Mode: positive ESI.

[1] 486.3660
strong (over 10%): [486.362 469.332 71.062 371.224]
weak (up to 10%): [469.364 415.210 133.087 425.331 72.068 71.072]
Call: Unassigned. tR 0.7 min.

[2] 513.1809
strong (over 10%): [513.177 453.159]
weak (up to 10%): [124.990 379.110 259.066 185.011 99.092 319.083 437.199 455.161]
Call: Precursor loses C2H4O2 to 453.159. Fragments with one fitting formula: 99.092 C5H11N2+. tR 0.7 min.

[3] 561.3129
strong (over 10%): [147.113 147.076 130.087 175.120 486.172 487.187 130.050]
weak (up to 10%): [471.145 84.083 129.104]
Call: Fragments with one fitting formula: 147.076 C5H11N2O3+, 130.087 C6H12NO2+, 130.050 C5H8NO3+. tR 0.7 min.

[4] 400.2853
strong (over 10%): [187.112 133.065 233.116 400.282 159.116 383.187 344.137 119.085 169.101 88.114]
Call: Tentative formulas, best first: C25H38NO3+, score 0.68. If right, neutral C25H37NO3, [M+H]+. Under C25H38NO3+: peaks explained: 233.116 C14H17O3+, 187.112 C13H15O+, 169.101 C13H13+, 159.116 C12H15+, 133.065 C9H9O+, 119.085 C9H11+. tR 0.9 min.

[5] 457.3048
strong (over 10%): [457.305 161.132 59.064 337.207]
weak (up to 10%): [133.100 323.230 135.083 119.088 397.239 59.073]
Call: Fragments with one fitting formula: 161.132 C12H17+. tR 1.3 min.

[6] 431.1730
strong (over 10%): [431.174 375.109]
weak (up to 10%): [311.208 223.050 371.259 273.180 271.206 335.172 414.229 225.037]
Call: Precursor loses C4H8 to 375.109. tR 1.5 min.

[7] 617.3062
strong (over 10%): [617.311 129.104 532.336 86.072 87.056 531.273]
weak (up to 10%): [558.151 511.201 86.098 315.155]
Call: Fragments with one fitting formula: 87.056 C3H7N2O+. tR 2.1 min.

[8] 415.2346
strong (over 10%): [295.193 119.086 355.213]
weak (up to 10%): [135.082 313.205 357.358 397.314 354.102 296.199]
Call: Precursor loses C2H4O2 to 355.213. Fragments with one fitting formula: 135.082 C9H11O+, 119.086 C9H11+. Tentative formulas, best first: C22H31N4O4+, score 0.13. tR 2.3 min.

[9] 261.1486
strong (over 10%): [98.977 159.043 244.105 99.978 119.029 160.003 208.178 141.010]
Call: Best ion formula, uncertain: C16H21O3+. Another ion of the same compound would help confirm this. tR 2.4 min.

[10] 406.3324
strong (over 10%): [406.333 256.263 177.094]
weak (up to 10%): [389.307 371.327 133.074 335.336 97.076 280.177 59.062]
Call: Best ion formula, uncertain: C25H44NO3+. A better scan would help confirm this. (p = 0.87). tR 3.8 min.
Peak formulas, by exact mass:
  406.333 precursor
  389.307 C25H41O3+ (NH3 lost)
  256.263 C16H34NO+ (C9H10O2 lost)

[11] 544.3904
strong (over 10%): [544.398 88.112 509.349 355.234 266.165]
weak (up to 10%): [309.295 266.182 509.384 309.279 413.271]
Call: Fragments with one fitting formula: 88.112 C5H14N+. tR 3.8 min.

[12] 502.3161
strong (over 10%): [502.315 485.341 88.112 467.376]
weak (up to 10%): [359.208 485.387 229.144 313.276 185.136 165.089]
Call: Fragments with one fitting formula: 88.112 C5H14N+. tR 3.8 min.

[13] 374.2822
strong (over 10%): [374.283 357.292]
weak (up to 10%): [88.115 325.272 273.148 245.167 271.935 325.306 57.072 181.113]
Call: Composition C22H41KNO+; not identified further. Another ion of the same compound would help confirm this. tR 3.8 min.

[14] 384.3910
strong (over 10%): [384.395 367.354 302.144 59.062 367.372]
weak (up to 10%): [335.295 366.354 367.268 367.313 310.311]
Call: Unknown. tR 4.1 min.

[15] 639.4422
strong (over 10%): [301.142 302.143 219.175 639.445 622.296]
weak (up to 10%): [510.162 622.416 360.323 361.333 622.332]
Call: Tentative formulas, best first: C31H63N2O11+, score 0.18. tR 4.4 min.

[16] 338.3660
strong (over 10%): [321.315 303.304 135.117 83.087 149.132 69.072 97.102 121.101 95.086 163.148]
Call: Fragments with one fitting formula: 135.117 C10H15+, 121.101 C9H13+, 97.102 C7H13+, 95.086 C7H11+. tR 4.5 min.

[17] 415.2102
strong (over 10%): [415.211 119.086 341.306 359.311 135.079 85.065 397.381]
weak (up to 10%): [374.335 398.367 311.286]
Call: Best ion formula, uncertain: C22H32NaO6+. tR 5.1 min.

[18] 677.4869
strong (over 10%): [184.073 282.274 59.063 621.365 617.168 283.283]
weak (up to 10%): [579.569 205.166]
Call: Best ion formula, uncertain: C35H70N2O8P+. tR 5.5 min.

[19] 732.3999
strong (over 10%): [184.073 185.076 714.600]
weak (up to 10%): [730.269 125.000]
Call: A weak lead: PC 30:6, C38H64NO8P, [M+K]+. (p = 0.59). tR 6.6 min.

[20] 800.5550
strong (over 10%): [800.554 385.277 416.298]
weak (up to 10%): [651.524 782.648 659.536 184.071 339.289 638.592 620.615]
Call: Best ion formula, uncertain: C47H79NO7P+. Class: Glycerophospholipids. A better scan would help confirm this. (p = 0.89). tR 6.8 min.
Peak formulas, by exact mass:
  800.554 precursor
  620.615 C44H78N+ (C3HO7P lost)
  416.298 C29H38NO+
  339.289 C21H39O3+

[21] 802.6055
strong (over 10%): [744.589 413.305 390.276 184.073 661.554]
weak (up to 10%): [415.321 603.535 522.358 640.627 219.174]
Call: Best ion formula, uncertain: C46H86NNaO6P+. Another ion of the same compound would help confirm this. tR 7.0 min.

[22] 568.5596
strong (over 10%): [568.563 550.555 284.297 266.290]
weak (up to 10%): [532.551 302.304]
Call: Reads as inorganic or metal-containing ion. (p = 0.80). tR 7.0 min.

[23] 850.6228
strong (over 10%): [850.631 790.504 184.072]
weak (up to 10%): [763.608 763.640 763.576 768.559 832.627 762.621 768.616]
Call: Best ion formula, uncertain: C49H87NO8P+. What was isolated is the M+2 isotope of that ion. tR 7.1 min.

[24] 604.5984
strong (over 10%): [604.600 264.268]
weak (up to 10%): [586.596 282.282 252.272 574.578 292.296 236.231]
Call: A weak lead: Cer 40:1;O2, C40H79NO3, [M+H-H2O]+. (p = 0.57). tR 8.5 min.
Peak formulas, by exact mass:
  604.600 precursor
  586.596 C40H76NO+ (H2O lost)
  264.268 C18H34N+

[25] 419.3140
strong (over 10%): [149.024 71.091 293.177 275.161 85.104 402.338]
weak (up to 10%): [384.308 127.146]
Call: Tentative formulas, best first: C26H43O4+, score 0.29. tR 8.5 min.

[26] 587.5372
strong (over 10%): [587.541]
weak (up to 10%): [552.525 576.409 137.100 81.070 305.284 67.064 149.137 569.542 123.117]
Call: Fragments with one fitting formula: 123.117 C9H15+, 81.070 C6H9+. Tentative formulas, best first: C39H71O3+, score 0.28. tR 8.7 min.

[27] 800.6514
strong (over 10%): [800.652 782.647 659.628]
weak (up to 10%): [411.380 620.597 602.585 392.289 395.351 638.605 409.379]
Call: Best ion formula, uncertain: C46H91NO7P+. Class: Glycerophospholipids. (p = 0.65). tR 8.9 min.
Peak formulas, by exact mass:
  800.652 precursor
  782.647 C46H89NO6P+ (H2O lost)
  620.597 C40H78NO3+ (C6H13O4P lost)
  602.585 C40H76NO2+ (C6H15O5P lost)
  395.351 C25H47O3+

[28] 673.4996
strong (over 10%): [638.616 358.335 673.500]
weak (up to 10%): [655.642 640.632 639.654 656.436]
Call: Reads as inorganic or metal-containing ion. (p = 0.80). tR 9.3 min.

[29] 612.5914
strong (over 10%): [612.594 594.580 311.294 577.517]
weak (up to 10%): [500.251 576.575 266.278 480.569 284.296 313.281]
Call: Precursor loses H2O to 594.580. Tentative formulas, best first: C38H78NO4+, score 0.91. If right, neutral C38H77NO4, [M+H]+. Under C38H78NO4+: fragment formulas: 594.580 C38H76NO3+, 576.575 C38H74NO2+, 311.294 C20H39O2+, 284.296 C18H38NO+. tR 9.5 min.

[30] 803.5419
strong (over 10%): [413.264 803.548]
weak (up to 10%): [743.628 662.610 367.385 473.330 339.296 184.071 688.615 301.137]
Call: Best ion formula, uncertain: C48H76NaO8+. Class: Steroids and steroid derivatives. (p = 0.76). tR 9.7 min.
Peak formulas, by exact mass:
  803.548 precursor
  413.264 C24H38NaO4+

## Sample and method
Run type: pooled QC
Study: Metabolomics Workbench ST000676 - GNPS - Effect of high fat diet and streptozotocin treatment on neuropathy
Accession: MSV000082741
